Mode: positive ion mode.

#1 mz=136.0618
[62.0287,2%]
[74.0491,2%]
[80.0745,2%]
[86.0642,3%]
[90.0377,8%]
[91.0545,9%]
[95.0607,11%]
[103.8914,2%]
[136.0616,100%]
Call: Ion formula probably C5H6N5+. This scan alone may not settle the call. The spectrum may be mixed. Elutes at 1384 s. Collision energy 35.

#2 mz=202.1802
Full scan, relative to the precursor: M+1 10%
[62.0607,8%] C2H8NO+
[85.0651,2%] C5H9O+
[92.0960,1%]
[102.0916,33%] C5H12NO+
[118.1364,1%]
[123.1166,3%] C9H15+
[146.1170,1%]
[157.0857,1%]
[184.0969,1%]
[202.1798,100%] precursor
Call: Tentatively 4-Hydroxy-1-(2-hydroxyethyl)-2,2,6,6-tetramethylpiperidine, CC1(C)CC(O)CC(C)(C)N1CCO or a related isomer (C11H23NO2, [M+H]+). Class: Piperidines. (p = 0.53). Elutes at 1411 s. Collision energy 35.
Chance of each structure for C11H23NO2 [M+H]+: 4-Hydroxy-1-(2-hydroxyethyl)-2,2,6,6-tetramethylpiperidine, CC1(C)CC(O)CC(C)(C)N1CCO 45%; 1-(2-hydroxyethyl)-2,2,5,6-tetramethylpiperidin-4-ol, CC1C(O)CC(C)(C)N(CCO)C1C 4%; 1-(2-hydroxyethyl)-2,2,5,5-tetramethylpiperidin-4-ol, CC1(C)CN(CCO)C(C)(C)CC1O 4%; other 47%

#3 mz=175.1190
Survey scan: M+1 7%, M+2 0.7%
[60.0563,40%]
[70.0657,60%] C4H8N+
[72.0813,6%] C4H10N+
[88.0219,60%]
[112.0871,9%] C5H10N3+
[116.0707,76%] C5H10NO2+
[130.0320,77%]
[130.0973,28%] C5H12N3O+
[158.0922,29%] C6H12N3O2+
[175.1190,100%] precursor
Call: Ion formula C6H15N4O2+; adduct and structure open. (p = 1.00). Elutes at 1410 s. Collision energy 35.

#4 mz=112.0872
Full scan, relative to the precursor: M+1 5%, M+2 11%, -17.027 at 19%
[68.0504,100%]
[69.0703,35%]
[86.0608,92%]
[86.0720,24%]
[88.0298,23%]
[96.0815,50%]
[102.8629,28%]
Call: Likely formula C5H9N3 ([M+H]+, ion C5H10N3+). Much of the strong signal is not assigned to this ion. Elutes at 1410 s. Collision energy 35.

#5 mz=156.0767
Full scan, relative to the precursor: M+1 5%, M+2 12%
[83.0609,3%]
[95.0607,11%] C5H7N2+
[110.0714,100%] C5H8N3+
[156.0764,30%] precursor
Call: [M+H]+ of C6H9N3O2; probably histidine, NC(Cc1c[nH]cn1)C(=O)O or a near isomer. Class: Carboxylic acids and derivatives. (p = 0.78). Elutes at 1413 s. Collision energy 35.
Chance of each structure for C6H9N3O2 [M+H]+: histidine, NC(Cc1c[nH]cn1)C(=O)O 49%; other 51%

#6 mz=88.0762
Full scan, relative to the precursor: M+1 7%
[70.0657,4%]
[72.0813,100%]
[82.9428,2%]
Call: Ion formula probably C4H10NO+. Elutes at 1403 s. Collision energy 35.

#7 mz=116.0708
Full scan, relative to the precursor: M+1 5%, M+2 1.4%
[70.0657,100%] C4H8N+
[116.0706,58%] precursor
Call: Likely formula C5H9NO2 ([M+H]+, ion C5H10NO2+). Class: Carboxylic acids and derivatives. (p = 0.77). Elutes at 1397 s. Collision energy 35.
Chance of each structure for C5H9NO2 [M+H]+: Proline, O=C(O)C1CCCN1 32%; Allylglycine, C=CCC(N)C(=O)O 5%; other 63%

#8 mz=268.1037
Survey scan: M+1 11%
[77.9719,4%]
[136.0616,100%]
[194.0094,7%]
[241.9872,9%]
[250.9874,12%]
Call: Losses from the precursor: C5H8O4 to 136.0616. Elutes at 1390 s. Collision energy 35.

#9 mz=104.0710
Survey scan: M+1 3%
[57.0342,14%] C3H5O+
[58.0659,20%] C3H8N+
[73.8864,3%]
[74.9129,3%]
[86.0605,83%] C4H8NO+
[87.0446,15%] C4H7O2+
[104.0708,100%] precursor
Call: Tentatively 3-aminoisobutanoic acid, CC(CN)C(=O)O or a related isomer (C4H9NO2, [M+H]+). (p = 0.69). Elutes at 1414 s. Collision energy 35.
Chance of each structure for C4H9NO2 [M+H]+: 3-aminoisobutanoic acid, CC(CN)C(=O)O 40%; other 60%

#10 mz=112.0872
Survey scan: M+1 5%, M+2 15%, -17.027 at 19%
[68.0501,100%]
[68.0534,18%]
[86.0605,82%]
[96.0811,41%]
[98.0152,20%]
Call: Ion formula probably C5H10N3+. Much of the strong signal is not assigned to this ion. Elutes at 1387 s. Collision energy 35.

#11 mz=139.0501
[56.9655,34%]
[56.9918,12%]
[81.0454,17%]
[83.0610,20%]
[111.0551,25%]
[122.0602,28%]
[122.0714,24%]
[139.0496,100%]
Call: Likely formula C6H6N2O2 ([M+H]+, ion C6H7N2O2+). The spectrum may be mixed. Elutes at 1403 s. Collision energy 35.

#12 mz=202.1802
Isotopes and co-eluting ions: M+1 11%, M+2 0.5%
[62.0607,8%] C2H8NO+
[85.0652,1%]
[91.0546,1%]
[102.0916,35%] C5H12NO+
[105.0338,1%]
[123.1167,2%] C9H15+
[146.1175,2%] C7H16NO2+
[184.1115,1%]
[202.1798,100%] precursor
Call: Tentatively 4-Hydroxy-1-(2-hydroxyethyl)-2,2,6,6-tetramethylpiperidine, CC1(C)CC(O)CC(C)(C)N1CCO or a related isomer (C11H23NO2, [M+H]+). Class: Piperidines. (p = 0.53). Elutes at 1387 s. Collision energy 35.
Chance of each structure for C11H23NO2 [M+H]+: 4-Hydroxy-1-(2-hydroxyethyl)-2,2,6,6-tetramethylpiperidine, CC1(C)CC(O)CC(C)(C)N1CCO 45%; 1-(2-hydroxyethyl)-2,2,5,6-tetramethylpiperidin-4-ol, CC1C(O)CC(C)(C)N(CCO)C1C 4%; 1-(2-hydroxyethyl)-2,2,5,5-tetramethylpiperidin-4-ol, CC1(C)CN(CCO)C(C)(C)CC1O 4%; other 47%

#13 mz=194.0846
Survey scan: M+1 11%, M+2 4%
[71.0734,3%]
[72.0813,50%] C4H10N+
[123.0110,28%] C3H7O3S+
[135.0437,3%]
[141.0213,9%]
[147.0801,24%]
[148.1116,3%]
[165.1024,2%]
[166.1424,2%]
[194.0843,100%] precursor
Call: Tentatively 3-[2-hydroxypropyl(methyl)amino]propane-1-sulfonic acid, CC(O)CN(C)CCCS(=O)(=O)O or a related isomer (C7H17NO4S, [M+H-H2O]+). (p = 0.50). Elutes at 1407 s. Collision energy 35.
Chance of each structure for C7H17NO4S [M+H-H2O]+: 3-[2-hydroxypropyl(methyl)amino]propane-1-sulfonic acid, CC(O)CN(C)CCCS(=O)(=O)O 27%; C[N+](C)(CCO)CCCS(=O)(=O)[O-] 3%; other 70%

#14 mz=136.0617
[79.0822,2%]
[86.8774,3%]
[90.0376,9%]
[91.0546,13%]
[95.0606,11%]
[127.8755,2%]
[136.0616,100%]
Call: Ion formula probably C5H6N5+. This scan alone may not settle the call. The spectrum may be mixed. Elutes at 1407 s. Collision energy 35.

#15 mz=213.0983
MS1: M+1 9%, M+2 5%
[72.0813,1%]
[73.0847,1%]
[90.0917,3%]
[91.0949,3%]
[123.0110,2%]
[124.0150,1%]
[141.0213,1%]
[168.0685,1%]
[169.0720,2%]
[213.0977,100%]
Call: Ion formula C7H18NO4S+; adduct and structure open. Class: Organic sulfonic acids and derivatives. The selected precursor is its M+1 isotope peak. (p = 0.98). Elutes at 1371 s. Collision energy 35.

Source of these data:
Source: Saccharomyces cerevisiae
Instrument: Thermo Q Exactive Orbitrap
Material: yeast cells
Extract: 80% methanol
Medium: yeast Synthetic Complete Medium
Genotype: wild type
Data set: A pathogenic role for histone H3 copper reductase activity in a yeast model of Friedreich’s Ataxia
